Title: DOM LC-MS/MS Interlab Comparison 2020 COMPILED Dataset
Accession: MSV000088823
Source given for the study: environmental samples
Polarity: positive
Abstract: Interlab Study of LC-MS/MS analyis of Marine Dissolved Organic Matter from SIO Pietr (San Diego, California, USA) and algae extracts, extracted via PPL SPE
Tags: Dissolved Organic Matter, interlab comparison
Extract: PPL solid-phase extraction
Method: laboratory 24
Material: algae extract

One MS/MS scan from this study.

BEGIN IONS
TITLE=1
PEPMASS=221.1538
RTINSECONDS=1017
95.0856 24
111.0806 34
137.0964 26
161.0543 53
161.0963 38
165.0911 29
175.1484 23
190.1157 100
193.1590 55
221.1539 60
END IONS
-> Ion C14H21O2+, likely [M+H]+ of C14H20O2; structure open. A better scan would help confirm this.
Peaks: 221.1539 = C14H21O2+ (precursor); 193.1590 = C13H21O+ (CO lost); 175.1484 = C13H19+ (CH2O2 lost); 165.0911 = C10H13O2+ (C4H8 lost); 161.0963 = C11H13O+ (C3H8O lost); 137.0964 = C9H13O+ (C5H8O lost); 111.0806 = C7H11O+ (C7H10O lost); 95.0856 = C7H11+ (C7H10O2 lost)
Chance of each structure for C14H20O2 [M+H]+: 2,6-Di-tert-butyl-1,4-benzoquinone, CC(C)(C)C1=CC(=O)C=C(C(C)(C)C)C1=O 26%; 3,5-Di-tert-butyl-o-benzoquinone, CC(C)(C)C1=CC(=O)C(=O)C(C(C)(C)C)=C1 6%; CC(C)(C)C1=CC(=O)C(C(C)(C)C)=CC1=O 5%; not listed 63%
